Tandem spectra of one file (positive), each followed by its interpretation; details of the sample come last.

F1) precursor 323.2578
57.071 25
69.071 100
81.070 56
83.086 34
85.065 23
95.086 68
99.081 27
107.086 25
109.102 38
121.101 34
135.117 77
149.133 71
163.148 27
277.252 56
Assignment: Ion C20H35O3+, likely [M+H]+ of C20H34O3; structure open. Confidence 0.87. Retention 8.7 min.
Peak assignments: 277.252 C19H33O+ loss of CH2O2 | 163.148 C12H19+ | 149.133 C11H17+ | 109.102 C8H13+ | 107.086 C8H11+ | 99.081 C6H11O+ | 95.086 C7H11+ | 85.065 C5H9O+ | 83.086 C6H11+ | 81.070 C6H9+ | 69.071 C5H9+ | 57.071 C4H9+
Chance of each structure for C20H34O3 [M+H]+: Imbricatolic Acid, C=C1CCC2C(C)(C(=O)O)CCCC2(C)C1CCC(C)CCO: 0.13 | something else: 0.87

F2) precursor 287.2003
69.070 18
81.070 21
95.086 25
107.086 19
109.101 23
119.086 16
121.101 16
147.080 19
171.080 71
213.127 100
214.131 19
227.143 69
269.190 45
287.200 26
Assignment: Ion C19H27O2+, likely [M+H]+ of C19H26O2; structure open. Confidence 0.87. Retention 8.8 min.
Peak assignments: 287.200 C19H27O2+ (precursor) | 269.190 C19H25O+ loss of H2O | 227.143 C16H19O+ loss of C3H8O | 213.127 C15H17O+ loss of C4H10O | 171.080 C12H11O+ | 119.086 C9H11+ | 109.101 C8H13+ | 107.086 C8H11+ | 95.086 C7H11+ | 81.070 C6H9+ | 69.070 C5H9+

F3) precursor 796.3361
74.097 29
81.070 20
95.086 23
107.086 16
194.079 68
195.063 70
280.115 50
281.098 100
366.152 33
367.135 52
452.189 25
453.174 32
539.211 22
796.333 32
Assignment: Small ions: 107.086 C8H11+, 95.086 C7H11+, 81.070 C6H9+, 74.097 C4H12N+. Retention 8.7 min.

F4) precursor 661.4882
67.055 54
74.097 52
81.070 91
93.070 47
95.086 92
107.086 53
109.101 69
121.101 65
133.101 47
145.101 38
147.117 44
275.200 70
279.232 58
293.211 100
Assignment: Small ions: 109.101 C8H13+, 107.086 C8H11+, 95.086 C7H11+, 93.070 C7H9+, 81.070 C6H9+, 74.097 C4H12N+. Retention 8.8 min.

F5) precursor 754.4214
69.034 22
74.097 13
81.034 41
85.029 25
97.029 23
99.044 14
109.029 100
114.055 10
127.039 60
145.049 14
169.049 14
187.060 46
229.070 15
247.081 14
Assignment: Small ions: 145.049 C6H9O4+, 127.039 C6H7O3+, 114.055 C5H8NO2+, 109.029 C6H5O2+, 99.044 C5H7O2+, 97.029 C5H5O2+, 85.029 C4H5O2+, 81.034 C5H5O+, 74.097 C4H12N+. Retention 8.8 min.

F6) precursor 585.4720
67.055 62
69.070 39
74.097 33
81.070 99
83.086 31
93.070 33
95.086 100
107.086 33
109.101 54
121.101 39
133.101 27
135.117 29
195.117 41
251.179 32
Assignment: Small ions: 109.101 C8H13+, 107.086 C8H11+, 95.086 C7H11+, 93.070 C7H9+, 83.086 C6H11+, 81.070 C6H9+, 74.097 C4H12N+. Retention 8.7 min.

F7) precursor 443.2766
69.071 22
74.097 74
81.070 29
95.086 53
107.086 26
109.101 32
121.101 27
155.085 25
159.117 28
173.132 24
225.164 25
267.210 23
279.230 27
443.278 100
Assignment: Ion C25H40NaO5+, likely [M+Na]+ of C25H40O5; structure open. Confidence 0.96. Retention 8.6 min.
Peak assignments: 443.278 C25H40NaO5+ (precursor) | 279.230 C16H32NaO2+ | 267.210 C20H27+ | 225.164 C17H21+ | 155.085 C12H11+ | 109.101 C8H13+ | 107.086 C8H11+ | 95.086 C7H11+ | 81.070 C6H9+ | 69.071 C5H9+

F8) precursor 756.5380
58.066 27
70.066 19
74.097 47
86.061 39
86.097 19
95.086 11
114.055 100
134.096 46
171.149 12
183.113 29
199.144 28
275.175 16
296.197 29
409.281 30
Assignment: Small ions: 171.149 C9H19N2O+, 134.096 C9H12N+, 114.055 C5H8NO2+, 95.086 C7H11+, 86.097 C5H12N+, 86.061 C4H8NO+, 74.097 C4H12N+. Commonly read as 86.097 (leucine or isoleucine immonium), though other structures fit. Retention 8.6 min.

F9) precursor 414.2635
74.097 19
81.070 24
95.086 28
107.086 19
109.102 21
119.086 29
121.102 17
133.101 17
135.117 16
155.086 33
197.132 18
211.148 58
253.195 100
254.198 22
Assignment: Tentative composition C25H36NO4+. Confidence 0.77. Retention 8.8 min.
Peak assignments: 253.195 C19H25+ | 211.148 C16H19+ | 197.132 C15H17+ | 155.086 C12H11+ | 119.086 C9H11+ | 109.102 C8H13+ | 107.086 C8H11+ | 95.086 C7H11+ | 81.070 C6H9+ | 74.097 C4H12N+

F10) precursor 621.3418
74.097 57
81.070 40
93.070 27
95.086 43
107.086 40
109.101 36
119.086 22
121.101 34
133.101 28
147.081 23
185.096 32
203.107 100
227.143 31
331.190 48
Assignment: Small ions: 119.086 C9H11+, 109.101 C8H13+, 107.086 C8H11+, 95.086 C7H11+, 93.070 C7H9+, 81.070 C6H9+. Retention 8.8 min.

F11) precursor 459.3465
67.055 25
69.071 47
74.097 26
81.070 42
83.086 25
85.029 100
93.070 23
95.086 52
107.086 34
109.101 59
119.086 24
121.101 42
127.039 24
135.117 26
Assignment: Small ions: 127.039 C6H7O3+, 119.086 C9H11+, 109.101 C8H13+, 107.086 C8H11+, 95.086 C7H11+, 93.070 C7H9+, 85.029 C4H5O2+, 83.086 C6H11+, 81.070 C6H9+, 74.097 C4H12N+. Retention 8.8 min.

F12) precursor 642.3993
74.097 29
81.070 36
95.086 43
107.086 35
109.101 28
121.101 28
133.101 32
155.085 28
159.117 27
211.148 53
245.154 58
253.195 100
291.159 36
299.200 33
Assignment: Tentative composition C37H56NO8+. Confidence 0.65. Retention 8.8 min.
Peak assignments: 299.200 C20H27O2+ | 291.159 C17H23O4+ | 253.195 C19H25+ | 245.154 C16H21O2+ | 211.148 C16H19+ | 155.085 C12H11+ | 109.101 C8H13+ | 107.086 C8H11+ | 95.086 C7H11+ | 81.070 C6H9+

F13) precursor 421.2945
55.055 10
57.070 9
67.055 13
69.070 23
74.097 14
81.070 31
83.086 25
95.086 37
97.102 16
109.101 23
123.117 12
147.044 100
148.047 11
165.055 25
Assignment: Tentatively O=C(C=Cc1ccc(O)cc1)OC(CCCCCCO)CCCCCCCCCO or a related isomer (C25H40O5, [M+H]+). Confidence 0.51. Retention 8.6 min.
Peak assignments: 165.055 C9H9O3+ | 147.044 C9H7O2+ | 109.101 C8H13+ | 97.102 C7H13+ | 95.086 C7H11+ | 83.086 C6H11+ | 81.070 C6H9+ | 69.070 C5H9+ | 67.055 C5H7+ | 57.070 C4H9+ | 55.055 C4H7+
Chance of each structure for C25H40O5 [M+H]+: O=C(C=Cc1ccc(O)cc1)OC(CCCCCCO)CCCCCCCCCO: 0.32 | something else: 0.68

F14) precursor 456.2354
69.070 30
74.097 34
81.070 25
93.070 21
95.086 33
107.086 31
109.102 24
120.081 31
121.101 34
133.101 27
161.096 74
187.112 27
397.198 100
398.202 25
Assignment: Formula candidates: C19H39NO9P+ 0.67; C24H35NNaO6+ 0.08. If C19H39NO9P+: main product ions: 397.198 C17H34O8P+, 187.112 C13H15O+, 161.096 C11H13O+, 120.081 C8H10N+, 109.102 C8H13+, 107.086 C8H11+, 95.086 C7H11+, 93.070 C7H9+, 81.070 C6H9+, 74.097 C4H12N+, 69.070 C5H9+. Retention 8.6 min.

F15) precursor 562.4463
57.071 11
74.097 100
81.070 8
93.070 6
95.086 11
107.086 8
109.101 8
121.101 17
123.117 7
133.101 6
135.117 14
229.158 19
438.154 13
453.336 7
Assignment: Formula candidates: C34H60NO5+ 0.82. If C34H60NO5+: assigned ions: 229.158 C16H21O+, 109.101 C8H13+, 107.086 C8H11+, 95.086 C7H11+, 93.070 C7H9+, 81.070 C6H9+, 57.071 C4H9+. Retention 8.7 min.

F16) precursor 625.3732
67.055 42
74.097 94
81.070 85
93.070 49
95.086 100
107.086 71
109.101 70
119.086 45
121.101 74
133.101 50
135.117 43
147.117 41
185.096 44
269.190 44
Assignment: Small ions: 119.086 C9H11+, 109.101 C8H13+, 107.086 C8H11+, 95.086 C7H11+, 93.070 C7H9+, 81.070 C6H9+, 74.097 C4H12N+, 67.055 C5H7+. Retention 8.6 min.

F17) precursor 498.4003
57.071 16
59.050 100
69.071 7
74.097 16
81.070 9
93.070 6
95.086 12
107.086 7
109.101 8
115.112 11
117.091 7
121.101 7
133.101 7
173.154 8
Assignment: Small ions: 173.154 C10H21O2+, 117.091 C6H13O2+, 115.112 C7H15O+, 109.101 C8H13+, 107.086 C8H11+, 95.086 C7H11+, 93.070 C7H9+, 81.070 C6H9+, 74.097 C4H12N+. Retention 8.7 min.

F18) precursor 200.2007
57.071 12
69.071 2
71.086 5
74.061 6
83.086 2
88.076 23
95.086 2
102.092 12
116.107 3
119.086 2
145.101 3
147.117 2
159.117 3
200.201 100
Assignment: Likely Dodecanamide, CCCCCCCCCCCC(N)=O or a close isomer (C12H25NO, [M+H]+). Likely class: Fatty Acyls. Confidence 0.74. Retention 8.7 min.
Peak assignments: 200.201 C12H26NO+ (precursor) | 116.107 C6H14NO+ loss of C6H12 | 102.092 C5H12NO+ loss of C7H14 | 95.086 C7H11+ | 88.076 C4H10NO+ | 83.086 C6H11+ | 74.061 C3H8NO+ | 71.086 C5H11+ | 69.071 C5H9+ | 57.071 C4H9+
Chance of each structure for C12H25NO [M+H]+: Dodecanamide, CCCCCCCCCCCC(N)=O: 0.74 | something else: 0.26

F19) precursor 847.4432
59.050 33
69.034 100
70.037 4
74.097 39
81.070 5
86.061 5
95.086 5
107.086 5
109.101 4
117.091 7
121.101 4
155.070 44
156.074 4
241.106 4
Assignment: Small ions: 155.070 C8H11O3+, 117.091 C6H13O2+, 95.086 C7H11+, 81.070 C6H9+, 74.097 C4H12N+. Retention 8.7 min.

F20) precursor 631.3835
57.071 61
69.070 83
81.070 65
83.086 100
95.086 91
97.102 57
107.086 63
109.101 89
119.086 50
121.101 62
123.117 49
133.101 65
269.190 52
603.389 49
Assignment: Neutral losses: CO to 603.389. Small ions: 119.086 C9H11+, 109.101 C8H13+, 107.086 C8H11+, 97.102 C7H13+, 95.086 C7H11+, 83.086 C6H11+, 81.070 C6H9+. Retention 8.6 min.

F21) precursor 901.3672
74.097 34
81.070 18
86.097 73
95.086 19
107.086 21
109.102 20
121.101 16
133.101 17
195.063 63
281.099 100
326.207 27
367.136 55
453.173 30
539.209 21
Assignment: Small ions: 109.102 C8H13+, 107.086 C8H11+, 95.086 C7H11+, 86.097 C5H12N+, 81.070 C6H9+, 74.097 C4H12N+. Commonly read as 86.097 (leucine or isoleucine immonium), though other structures fit. Retention 8.6 min.

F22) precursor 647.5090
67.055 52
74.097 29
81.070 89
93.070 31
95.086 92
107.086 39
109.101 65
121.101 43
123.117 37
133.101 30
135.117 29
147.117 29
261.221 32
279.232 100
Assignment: Small ions: 109.101 C8H13+, 107.086 C8H11+, 95.086 C7H11+, 93.070 C7H9+, 81.070 C6H9+, 74.097 C4H12N+. Retention 8.8 min.

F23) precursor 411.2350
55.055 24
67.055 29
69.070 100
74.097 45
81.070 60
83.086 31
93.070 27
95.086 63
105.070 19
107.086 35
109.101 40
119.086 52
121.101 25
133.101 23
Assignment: Small ions: 119.086 C9H11+, 109.101 C8H13+, 107.086 C8H11+, 105.070 C8H9+, 95.086 C7H11+, 93.070 C7H9+, 83.086 C6H11+, 81.070 C6H9+, 74.097 C4H12N+. Retention 8.7 min.

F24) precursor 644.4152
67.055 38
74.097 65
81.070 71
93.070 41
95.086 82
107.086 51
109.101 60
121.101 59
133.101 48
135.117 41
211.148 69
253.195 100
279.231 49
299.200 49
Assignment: Small ions: 109.101 C8H13+, 107.086 C8H11+, 95.086 C7H11+, 93.070 C7H9+, 81.070 C6H9+, 74.097 C4H12N+. Retention 8.6 min.

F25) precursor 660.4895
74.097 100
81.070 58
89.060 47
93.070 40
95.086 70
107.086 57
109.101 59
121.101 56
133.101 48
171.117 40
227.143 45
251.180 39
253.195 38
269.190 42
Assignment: Tentative composition C32H70NO12+. This scan alone may not settle the call. Confidence 0.74. Retention 8.9 min.
Peak assignments: 269.190 C19H25O+ | 253.195 C19H25+ | 251.180 C19H23+ | 227.143 C16H19O+ | 109.101 C8H13+ | 107.086 C8H11+ | 95.086 C7H11+ | 93.070 C7H9+ | 89.060 C4H9O2+ | 81.070 C6H9+

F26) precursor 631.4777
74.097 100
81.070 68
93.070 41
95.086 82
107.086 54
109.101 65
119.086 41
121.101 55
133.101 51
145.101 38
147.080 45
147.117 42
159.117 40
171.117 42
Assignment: Small ions: 119.086 C9H11+, 109.101 C8H13+, 107.086 C8H11+, 95.086 C7H11+, 93.070 C7H9+, 81.070 C6H9+, 74.097 C4H12N+. Retention 8.6 min.

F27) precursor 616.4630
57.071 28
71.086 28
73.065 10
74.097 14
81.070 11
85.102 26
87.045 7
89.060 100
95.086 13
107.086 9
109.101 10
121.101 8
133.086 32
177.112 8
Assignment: Tentatively CCCCCCCCCCOCCOCCOCCOCCOCCOCCOCCOCCOCCOCCO or a related isomer (C30H62O11, [M+NH4]+). Likely class: Organooxygen compounds. This scan alone may not settle the call. Confidence 0.51. Retention 8.8 min.
Peak assignments: 177.112 C8H17O4+ | 109.101 C8H13+ | 107.086 C8H11+ | 95.086 C7H11+ | 89.060 C4H9O2+ | 87.045 C4H7O2+ | 85.102 C6H13+ | 81.070 C6H9+ | 73.065 C4H9O+ | 71.086 C5H11+ | 57.071 C4H9+
Chance of each structure for C30H62O11 [M+NH4]+: CCCCCCCCCCOCCOCCOCCOCCOCCOCCOCCOCCOCCOCCO: 0.29 | something else: 0.71

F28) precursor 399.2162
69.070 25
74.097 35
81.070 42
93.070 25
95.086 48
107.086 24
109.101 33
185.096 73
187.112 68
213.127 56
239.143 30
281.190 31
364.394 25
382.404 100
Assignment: Tentative composition C24H31O5+. Confidence 0.73. Retention 8.7 min.
Peak assignments: 281.190 C20H25O+ | 239.143 C17H19O+ | 213.127 C15H17O+ | 187.112 C13H15O+ | 185.096 C13H13O+ | 109.101 C8H13+ | 107.086 C8H11+ | 95.086 C7H11+ | 93.070 C7H9+ | 81.070 C6H9+ | 69.070 C5H9+

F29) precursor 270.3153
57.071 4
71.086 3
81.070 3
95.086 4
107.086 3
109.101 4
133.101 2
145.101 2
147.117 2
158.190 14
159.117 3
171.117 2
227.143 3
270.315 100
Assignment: Tentative composition C18H40N+. Retention 8.7 min.

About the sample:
Source given for the study: environmental samples
Mass spectrometer: Q Exactive HF
Preparation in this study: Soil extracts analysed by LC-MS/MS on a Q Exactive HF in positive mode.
Setting: forest
Material: forest soil
Method: positive mode LC-MS/MS, Q Exactive HF
Dataset: Tuebingen Forest Soil Meta-Metabolome
Keywords: Soil, Meta-Metabolome
Accession: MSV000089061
